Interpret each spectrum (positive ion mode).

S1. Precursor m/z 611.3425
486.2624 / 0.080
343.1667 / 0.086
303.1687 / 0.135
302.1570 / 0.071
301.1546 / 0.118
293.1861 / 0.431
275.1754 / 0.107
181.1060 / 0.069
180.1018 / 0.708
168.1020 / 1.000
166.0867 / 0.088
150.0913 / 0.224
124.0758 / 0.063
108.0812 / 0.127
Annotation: C33H47N4O7+; most likely C33H46N4O7 as [M+H]+. No structure assigned. Likely class: Tetrapyrroles and derivatives. Retention 4.0 min.
Annotated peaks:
108.0812: C7H10N+
124.0758: C7H10NO+
150.0913: C9H12NO+
166.0867: C9H12NO2+
168.1020: C9H14NO2+
180.1018: C10H14NO2+
275.1754: C16H23N2O2+
293.1861: C16H25N2O3+
301.1546: C17H21N2O3+
343.1667: C19H23N2O4+

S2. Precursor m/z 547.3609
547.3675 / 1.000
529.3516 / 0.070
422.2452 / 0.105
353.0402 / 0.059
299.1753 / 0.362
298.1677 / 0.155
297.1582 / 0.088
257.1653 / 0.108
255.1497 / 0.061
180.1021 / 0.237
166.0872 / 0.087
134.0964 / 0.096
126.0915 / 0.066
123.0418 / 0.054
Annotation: Losses from the precursor: H2O to 529.3516. Fragments with one fitting formula: 166.0872 C9H12NO2+, 134.0964 C9H12N+, 126.0915 C7H12NO+. No formula scored well. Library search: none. Retention 4.0 min.

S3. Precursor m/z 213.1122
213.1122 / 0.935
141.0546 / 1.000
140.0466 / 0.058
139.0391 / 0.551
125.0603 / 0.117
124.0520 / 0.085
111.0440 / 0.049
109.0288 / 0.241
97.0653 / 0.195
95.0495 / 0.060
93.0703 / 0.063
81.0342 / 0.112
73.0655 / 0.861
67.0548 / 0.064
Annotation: C11H17O4+; most likely C11H16O4 as [M+H]+. No structure assigned. Retention 4.0 min.
Annotated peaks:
67.0548: C5H7+
73.0655: C4H9O+
81.0342: C5H5O+
93.0703: C7H9+
95.0495: C6H7O+
97.0653: C6H9O+
109.0288: C6H5O2+
111.0440: C6H7O2+
125.0603: C7H9O2+ (loss of C4H8O2)
139.0391: C7H7O3+ (loss of C4H10O)
141.0546: C7H9O3+ (loss of C4H8O)
213.1122: precursor

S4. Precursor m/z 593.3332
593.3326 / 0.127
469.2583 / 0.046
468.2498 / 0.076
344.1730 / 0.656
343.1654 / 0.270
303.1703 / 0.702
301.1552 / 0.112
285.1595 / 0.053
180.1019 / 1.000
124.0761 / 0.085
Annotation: [M+H]+ of C33H44N4O6; best candidate, uncertain: Urobilinogen, CCC1=C(C)C(Cc2[nH]c(Cc3[nH]c(CC4NC(=O)C(C)=C4CC)c(C)c3CCC(=O)O)c(CCC(=O)O)c2C)NC1=O. Likely class: Tetrapyrroles and derivatives. Retention 4.0 min.
Annotated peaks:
124.0761: C7H10NO+
180.1019: C10H14NO2+
285.1595: C17H21N2O2+
301.1552: C17H21N2O3+
303.1703: C17H23N2O3+
343.1654: C19H23N2O4+
344.1730: C19H24N2O4+•
468.2498: C26H34N3O5+
469.2583: C28H37O6+
593.3326: precursor
Ranked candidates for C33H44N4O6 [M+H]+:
Urobilinogen, CCC1=C(C)C(Cc2[nH]c(Cc3[nH]c(CC4NC(=O)C(C)=C4CC)c(C)c3CCC(=O)O)c(CCC(=O)O)c2C)NC1=O 58%
CCC=C(C)C(Cc1[nH]c(C=C2N=C(CC3NC(=O)C(C)=C3CC)C(C)=C2CCC(=O)O)c(CCC(=O)O)c1C)NC=O 5%
something else 37%

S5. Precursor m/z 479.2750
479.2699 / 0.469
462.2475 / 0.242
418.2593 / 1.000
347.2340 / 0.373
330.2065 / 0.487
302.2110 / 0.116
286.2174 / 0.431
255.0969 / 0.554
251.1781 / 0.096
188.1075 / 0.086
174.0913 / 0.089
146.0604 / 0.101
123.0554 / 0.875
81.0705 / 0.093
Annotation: Tentative composition C25H39N2O7+. Retention 4.0 min.
Annotated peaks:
81.0705: C6H9+
123.0554: C6H7N2O+
146.0604: C9H8NO+
174.0913: C11H12NO+
188.1075: C12H14NO+
286.2174: C19H28NO+
302.2110: C19H28NO2+
330.2065: C20H28NO3+
347.2340: C20H31N2O3+
418.2593: C24H36NO5+ (loss of CH3NO2)

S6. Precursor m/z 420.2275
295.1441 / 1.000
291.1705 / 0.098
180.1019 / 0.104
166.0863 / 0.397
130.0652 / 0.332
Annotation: Tentative composition C25H30N3O3+. Retention 4.1 min.
Annotated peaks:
130.0652: C9H8N+
166.0863: C9H12NO2+
180.1019: C10H14NO2+
291.1705: C16H23N2O3+
295.1441: C18H19N2O2+

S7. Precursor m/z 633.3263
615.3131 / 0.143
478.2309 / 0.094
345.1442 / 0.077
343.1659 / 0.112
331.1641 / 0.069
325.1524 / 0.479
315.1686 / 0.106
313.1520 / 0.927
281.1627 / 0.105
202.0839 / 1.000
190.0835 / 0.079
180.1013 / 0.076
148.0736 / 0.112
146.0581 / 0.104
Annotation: C33H46N4NaO7+; most likely C33H46N4O7 as [M+Na]+. No structure assigned. Likely class: Tetrapyrroles and derivatives. Retention 4.1 min.
Annotated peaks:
146.0581: C7H9NNaO+
148.0736: C7H11NNaO+
202.0839: C10H13NNaO2+
281.1627: C16H22N2NaO+
315.1686: C16H24N2NaO3+
331.1641: C16H24N2NaO4+
343.1659: C19H23N2O4+
345.1442: C18H21N2O5+
478.2309: C25H33N3NaO5+

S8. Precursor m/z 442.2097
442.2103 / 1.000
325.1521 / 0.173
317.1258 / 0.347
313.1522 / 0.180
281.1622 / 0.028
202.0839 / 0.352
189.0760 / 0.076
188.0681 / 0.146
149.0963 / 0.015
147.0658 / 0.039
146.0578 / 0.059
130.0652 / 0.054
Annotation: C25H29N3NaO3+; most likely C25H29N3O3 as [M+Na]+. No structure assigned. Retention 4.1 min.
Annotated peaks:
130.0652: C9H8N+
146.0578: C7H9NNaO+
149.0963: C10H13O+
188.0681: C9H11NNaO2+
189.0760: C9H12NNaO2+•
202.0839: C10H13NNaO2+
281.1622: C16H22N2NaO+
313.1522: C16H22N2NaO3+
317.1258: C18H18N2NaO2+
325.1521: C17H22N2NaO3+
442.2103: precursor

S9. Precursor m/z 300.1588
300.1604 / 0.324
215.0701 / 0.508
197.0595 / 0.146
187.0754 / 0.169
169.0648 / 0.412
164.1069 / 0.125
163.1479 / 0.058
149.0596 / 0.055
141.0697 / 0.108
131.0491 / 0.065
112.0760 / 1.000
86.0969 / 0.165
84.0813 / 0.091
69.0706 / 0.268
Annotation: [M+H]+ of C18H21NO3; best candidate, uncertain: O=C(C=CC=CC=Cc1ccc(O)c(O)c1)N1CCCCC1. Retention 4.2 min.
Annotated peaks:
69.0706: C5H9+
84.0813: C5H10N+
86.0969: C5H12N+
112.0760: C6H10NO+
131.0491: C9H7O+
141.0697: C11H9+
149.0596: C9H9O2+
163.1479: C12H19+
164.1069: C10H14NO+
169.0648: C12H9O+
187.0754: C12H11O2+
197.0595: C13H9O2+
215.0701: C13H11O3+ (loss of C5H11N)
300.1604: precursor
Ranked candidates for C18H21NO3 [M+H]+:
O=C(C=CC=CC=Cc1ccc(O)c(O)c1)N1CCCCC1 55%
something else 45%

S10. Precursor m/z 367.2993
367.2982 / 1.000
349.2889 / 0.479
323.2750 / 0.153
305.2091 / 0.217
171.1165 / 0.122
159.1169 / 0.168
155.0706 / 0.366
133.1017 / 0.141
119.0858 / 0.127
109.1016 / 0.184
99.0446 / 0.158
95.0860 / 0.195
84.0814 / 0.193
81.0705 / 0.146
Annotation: Losses from the precursor: H2O to 349.2889. Fragments with one fitting formula: 159.1169 C12H15+, 155.0706 C8H11O3+, 133.1017 C10H13+, 119.0858 C9H11+, 109.1016 C8H13+, 99.0446 C5H7O2+, 95.0860 C7H11+, 84.0814 C5H10N+, 81.0705 C6H9+. Commonly read as 84.0814 (lysine or pipecolate immonium), though other structures fit. No formula scored well. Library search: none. Retention 4.2 min.

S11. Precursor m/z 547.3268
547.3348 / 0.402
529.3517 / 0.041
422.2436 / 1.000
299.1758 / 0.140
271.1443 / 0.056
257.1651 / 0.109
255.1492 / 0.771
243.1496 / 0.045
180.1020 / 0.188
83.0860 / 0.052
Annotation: C32H43N4O4+; most likely C32H42N4O4 as [M+H]+. No structure assigned. Likely class: Tetrapyrroles and derivatives. Retention 4.2 min.
Annotated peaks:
83.0860: C6H11+
180.1020: C10H14NO2+
243.1496: C15H19N2O+
255.1492: C16H19N2O+
257.1651: C16H21N2O+
271.1443: C16H19N2O2+
299.1758: C18H23N2O2+
422.2436: C25H32N3O3+
547.3348: precursor

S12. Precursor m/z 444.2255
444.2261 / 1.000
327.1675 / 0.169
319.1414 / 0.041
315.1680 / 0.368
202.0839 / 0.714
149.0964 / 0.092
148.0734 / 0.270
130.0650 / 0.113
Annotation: Tentative composition C25H31N3NaO3+. Likely class: Indoles and derivatives. Retention 4.2 min.
Annotated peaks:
130.0650: C9H8N+
148.0734: C7H11NNaO+
149.0964: C10H13O+
202.0839: C10H13NNaO2+
315.1680: C16H24N2NaO3+
319.1414: C18H20N2NaO2+
327.1675: C17H24N2NaO3+
444.2261: precursor

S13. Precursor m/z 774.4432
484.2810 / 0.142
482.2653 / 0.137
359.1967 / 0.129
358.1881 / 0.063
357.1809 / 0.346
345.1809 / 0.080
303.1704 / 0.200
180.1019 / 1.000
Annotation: Tentative composition C43H60N5O8+. Retention 4.3 min.
Annotated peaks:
180.1019: C10H14NO2+
303.1704: C17H23N2O3+
345.1809: C19H25N2O4+
357.1809: C20H25N2O4+
358.1881: C18H24N5O3+
359.1967: C20H27N2O4+
482.2653: C27H36N3O5+
484.2810: C27H38N3O5+

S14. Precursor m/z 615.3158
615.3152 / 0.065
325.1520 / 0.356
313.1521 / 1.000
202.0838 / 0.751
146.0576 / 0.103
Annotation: [M+Na]+ of C33H44N4O6, probably Urobilinogen, CCC1=C(C)C(Cc2[nH]c(Cc3[nH]c(CC4NC(=O)C(C)=C4CC)c(C)c3CCC(=O)O)c(CCC(=O)O)c2C)NC1=O. Likely class: Tetrapyrroles and derivatives. Retention 4.3 min.
Annotated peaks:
146.0576: C7H9NNaO+
202.0838: C10H13NNaO2+
615.3152: precursor
Ranked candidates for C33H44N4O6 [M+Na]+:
Urobilinogen, CCC1=C(C)C(Cc2[nH]c(Cc3[nH]c(CC4NC(=O)C(C)=C4CC)c(C)c3CCC(=O)O)c(CCC(=O)O)c2C)NC1=O 74%
CCC1=C(C)C(Cc2[nH]c(Cc3[nH]c(CC4NC(=O)C(CC)=C4C)c(C)c3CCC(=O)O)c(CCC(=O)O)c2C)NC1=O 8%
something else 18%

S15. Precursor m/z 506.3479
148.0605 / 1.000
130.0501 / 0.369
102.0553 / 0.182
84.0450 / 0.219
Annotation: [M+H]+ of C29H47NO6; a weak lead is glutamylolithocholic acid, CC(CCC(=O)NC(CCC(=O)O)C(=O)O)C1CCC2C3CCC4CC(O)CCC4(C)C3CCC12C or something close to it. Likely class: Steroids and steroid derivatives. Retention 4.3 min.
Annotated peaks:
84.0450: C4H6NO+
102.0553: C4H8NO2+
130.0501: C5H8NO3+
148.0605: C5H10NO4+
Ranked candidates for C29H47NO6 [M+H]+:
glutamylolithocholic acid, CC(CCC(=O)NC(CCC(=O)O)C(=O)O)C1CCC2C3CCC4CC(O)CCC4(C)C3CCC12C 41%
something else 59%

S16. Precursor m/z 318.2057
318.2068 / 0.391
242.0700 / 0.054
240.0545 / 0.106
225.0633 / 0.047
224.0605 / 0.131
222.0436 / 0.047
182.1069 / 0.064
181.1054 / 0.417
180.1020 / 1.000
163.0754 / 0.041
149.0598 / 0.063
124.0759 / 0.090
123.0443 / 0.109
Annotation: Tentative composition C19H28NO3+. Retention 4.4 min.
Annotated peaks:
123.0443: C7H7O2+
124.0759: C7H10NO+
149.0598: C9H9O2+
163.0754: C10H11O2+
180.1020: C10H14NO2+
318.2068: precursor

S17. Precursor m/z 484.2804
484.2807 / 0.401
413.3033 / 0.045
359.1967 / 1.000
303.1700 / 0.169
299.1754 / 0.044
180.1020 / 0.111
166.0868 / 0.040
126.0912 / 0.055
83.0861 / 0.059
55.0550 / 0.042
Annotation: Fragments with one fitting formula: 126.0912 C7H12NO+, 83.0861 C6H11+. Ranked ion formulas (unconfirmed): C27H38N3O5+, score 0.22. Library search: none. Retention 4.4 min.

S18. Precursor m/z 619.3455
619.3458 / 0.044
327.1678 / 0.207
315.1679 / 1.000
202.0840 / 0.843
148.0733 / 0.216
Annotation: [M+Na]+ of C33H48N4O6, probably Stercobilinogen, CCC1C(=O)NC(Cc2[nH]c(Cc3[nH]c(CC4NC(=O)C(C)C4CC)c(C)c3CCC(=O)O)c(CCC(=O)O)c2C)C1C. Retention 4.4 min.
Annotated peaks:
148.0733: C7H11NNaO+
202.0840: C10H13NNaO2+
619.3458: precursor
Ranked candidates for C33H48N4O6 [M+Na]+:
Stercobilinogen, CCC1C(=O)NC(Cc2[nH]c(Cc3[nH]c(CC4NC(=O)C(C)C4CC)c(C)c3CCC(=O)O)c(CCC(=O)O)c2C)C1C 77%
something else 23%

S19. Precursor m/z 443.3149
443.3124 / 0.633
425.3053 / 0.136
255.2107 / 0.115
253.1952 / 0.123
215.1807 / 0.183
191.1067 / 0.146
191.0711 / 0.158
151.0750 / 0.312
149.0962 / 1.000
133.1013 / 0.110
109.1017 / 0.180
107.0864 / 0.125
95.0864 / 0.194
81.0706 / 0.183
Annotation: Losses from the precursor: H2O to 425.3053. Fragments with one fitting formula: 149.0962 C10H13O+, 133.1013 C10H13+, 109.1017 C8H13+. No formula scored well. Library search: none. Retention 4.5 min.

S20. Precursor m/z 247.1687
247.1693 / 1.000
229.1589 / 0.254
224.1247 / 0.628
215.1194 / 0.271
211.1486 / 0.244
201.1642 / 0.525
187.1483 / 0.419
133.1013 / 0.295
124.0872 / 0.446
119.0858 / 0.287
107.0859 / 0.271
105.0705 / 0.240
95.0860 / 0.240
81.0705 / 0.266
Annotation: The ion is C16H23O2+. Retention 4.6 min.
Annotated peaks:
81.0705: C6H9+
95.0860: C7H11+
105.0705: C8H9+
107.0859: C8H11+
119.0858: C9H11+
133.1013: C10H13+
187.1483: C14H19+ (loss of C2H4O2)
201.1642: C15H21+ (loss of CH2O2)
211.1486: C16H19+ (loss of 2 H2O)
229.1589: C16H21O+ (loss of H2O)
247.1693: precursor

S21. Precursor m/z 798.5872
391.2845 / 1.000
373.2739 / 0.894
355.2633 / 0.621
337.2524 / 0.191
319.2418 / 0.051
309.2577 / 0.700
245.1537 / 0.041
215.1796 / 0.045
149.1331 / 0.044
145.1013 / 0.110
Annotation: [2M+NH4]+ of C24H38O4; probably 12-Ketolithocholic acid, CC(CCC(=O)O)C1CCC2C3CCC4CC(O)CCC4(C)C3CC(=O)C12C or a near isomer. Likely class: Steroids and steroid derivatives. Another ion of the same compound would help confirm this. Retention 4.6 min.
Annotated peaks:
145.1013: C11H13+
149.1331: C11H17+
215.1796: C16H23+
245.1537: C16H21O2+
309.2577: C23H33+
319.2418: C24H31+
337.2524: C24H33O+
355.2633: C24H35O2+
373.2739: C24H37O3+
391.2845: C24H39O4+

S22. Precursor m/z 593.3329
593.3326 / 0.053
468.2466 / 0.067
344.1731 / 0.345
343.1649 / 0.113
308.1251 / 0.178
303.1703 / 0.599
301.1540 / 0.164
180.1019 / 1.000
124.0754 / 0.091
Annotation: [M+H]+ of C33H44N4O6; best candidate, uncertain: Urobilinogen, CCC1=C(C)C(Cc2[nH]c(Cc3[nH]c(CC4NC(=O)C(C)=C4CC)c(C)c3CCC(=O)O)c(CCC(=O)O)c2C)NC1=O. Likely class: Tetrapyrroles and derivatives. Retention 4.6 min.
Annotated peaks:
124.0754: C7H10NO+
180.1019: C10H14NO2+
303.1703: C17H23N2O3+
308.1251: C14H18N3O5+
343.1649: C19H23N2O4+
344.1731: C19H24N2O4+•
593.3326: precursor
Ranked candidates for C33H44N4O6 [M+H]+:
Urobilinogen, CCC1=C(C)C(Cc2[nH]c(Cc3[nH]c(CC4NC(=O)C(C)=C4CC)c(C)c3CCC(=O)O)c(CCC(=O)O)c2C)NC1=O 68%
CCC1=C(C)C(Cc2[nH]c(Cc3[nH]c(CC4NC(=O)C(CC)=C4C)c(C)c3CCC(=O)O)c(CCC(=O)O)c2C)NC1=O 6%
something else 26%

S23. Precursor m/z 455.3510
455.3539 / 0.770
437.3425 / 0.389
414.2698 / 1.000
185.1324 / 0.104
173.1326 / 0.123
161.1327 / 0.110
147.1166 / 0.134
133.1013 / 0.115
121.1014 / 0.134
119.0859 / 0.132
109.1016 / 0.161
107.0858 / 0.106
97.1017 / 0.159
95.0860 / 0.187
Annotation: Tentative composition C30H47O3+. Retention 4.6 min.
Annotated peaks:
95.0860: C7H11+
97.1017: C7H13+
107.0858: C8H11+
109.1016: C8H13+
119.0859: C9H11+
121.1014: C9H13+
133.1013: C10H13+
147.1166: C11H15+
161.1327: C12H17+
173.1326: C13H17+
185.1324: C14H17+
437.3425: C30H45O2+ (loss of H2O)
455.3539: precursor

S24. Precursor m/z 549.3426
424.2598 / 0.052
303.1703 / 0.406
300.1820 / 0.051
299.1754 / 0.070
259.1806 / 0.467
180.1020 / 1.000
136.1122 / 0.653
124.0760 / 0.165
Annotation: Fragments with one fitting formula: 136.1122 C9H14N+, 124.0760 C7H10NO+. No formula scored well. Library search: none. Retention 4.7 min.

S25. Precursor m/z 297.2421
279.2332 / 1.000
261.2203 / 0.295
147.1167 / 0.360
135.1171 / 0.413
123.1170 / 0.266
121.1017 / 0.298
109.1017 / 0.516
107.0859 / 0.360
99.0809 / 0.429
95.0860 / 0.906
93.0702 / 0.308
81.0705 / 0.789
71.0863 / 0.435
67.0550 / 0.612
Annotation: Tentatively the lipid FA 18:1;O2 (C18H34O4, [M+H-H2O]+). Retention 4.7 min.
Annotated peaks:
67.0550: C5H7+
71.0863: C5H11+
81.0705: C6H9+
93.0702: C7H9+
95.0860: C7H11+
99.0809: C6H11O+
107.0859: C8H11+
109.1017: C8H13+
121.1017: C9H13+
123.1170: C9H15+
135.1171: C10H15+
147.1167: C11H15+
279.2332: C18H31O2+ (loss of H2O)

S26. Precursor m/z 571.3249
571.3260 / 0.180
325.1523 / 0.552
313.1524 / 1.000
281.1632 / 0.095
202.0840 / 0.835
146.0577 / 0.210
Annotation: Tentative composition C31H48NaO8+. Another ion of the same compound would help confirm this. Some main peaks are unassigned, so the spectrum may be mixed. Retention 4.7 min.

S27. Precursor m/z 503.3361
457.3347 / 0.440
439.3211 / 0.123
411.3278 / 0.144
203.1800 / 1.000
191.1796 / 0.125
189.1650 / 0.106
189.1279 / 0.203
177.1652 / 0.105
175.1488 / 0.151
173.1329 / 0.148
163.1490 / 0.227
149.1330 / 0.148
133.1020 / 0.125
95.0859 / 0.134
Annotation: [M+H]+ of C30H46O6; best candidate, uncertain: Medicagenic acid, CC1(C)CCC2(C(=O)O)CCC3(C)C(=CCC4C5(C)CC(O)C(O)C(C)(C(=O)O)C5CCC43C)C2C1. Likely class: Prenol lipids. Retention 4.7 min.
Annotated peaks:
95.0859: C7H11+
133.1020: C10H13+
149.1330: C11H17+
163.1490: C12H19+
173.1329: C13H17+
175.1488: C13H19+
189.1279: C13H17O+
189.1650: C14H21+
191.1796: C14H23+
203.1800: C15H23+
411.3278: C28H43O2+ (loss of C2H4O4)
439.3211: C29H43O3+ (loss of CH2O2 + H2O)
Ranked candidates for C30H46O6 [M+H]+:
Medicagenic acid, CC1(C)CCC2(C(=O)O)CCC3(C)C(=CCC4C5(C)CC(O)C(O)C(C)(C(=O)O)C5CCC43C)C2C1 68%
something else 32%

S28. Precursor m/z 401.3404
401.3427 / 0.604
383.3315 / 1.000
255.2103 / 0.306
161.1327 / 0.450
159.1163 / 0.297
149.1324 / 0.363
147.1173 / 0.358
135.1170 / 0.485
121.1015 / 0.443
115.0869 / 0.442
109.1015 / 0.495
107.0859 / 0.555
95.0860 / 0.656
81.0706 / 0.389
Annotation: Losses from the precursor: H2O to 383.3315. Fragments with one fitting formula: 161.1327 C12H17+, 149.1324 C11H17+, 147.1173 C11H15+, 135.1170 C10H15+, 121.1015 C9H13+, 115.0869 C5H11N2O+, 109.1015 C8H13+, 107.0859 C8H11+, 95.0860 C7H11+, 81.0706 C6H9+. No formula scored well. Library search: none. Retention 4.8 min.

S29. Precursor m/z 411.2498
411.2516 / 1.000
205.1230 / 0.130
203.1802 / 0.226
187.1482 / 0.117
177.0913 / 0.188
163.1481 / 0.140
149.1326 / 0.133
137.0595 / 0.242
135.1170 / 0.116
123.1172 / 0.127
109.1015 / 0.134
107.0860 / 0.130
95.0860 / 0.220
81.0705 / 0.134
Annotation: Tentative composition C24H36NaO4+. Retention 4.8 min.
Annotated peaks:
81.0705: C6H9+
95.0860: C7H11+
107.0860: C8H11+
109.1015: C8H13+
123.1172: C9H15+
135.1170: C10H15+
137.0595: C8H9O2+
149.1326: C11H17+
163.1481: C12H19+
177.0913: C11H13O2+
187.1482: C14H19+
203.1802: C15H23+
205.1230: C13H17O2+
411.2516: precursor

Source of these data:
Source: Homo sapiens
Instrument: Q Exactive
Clinical group: rheumatoid arthritis
Treatment: anti-inflammatory diet
Time: visit T1
Material: feces
Extract: methanol-water (1:1)
Method: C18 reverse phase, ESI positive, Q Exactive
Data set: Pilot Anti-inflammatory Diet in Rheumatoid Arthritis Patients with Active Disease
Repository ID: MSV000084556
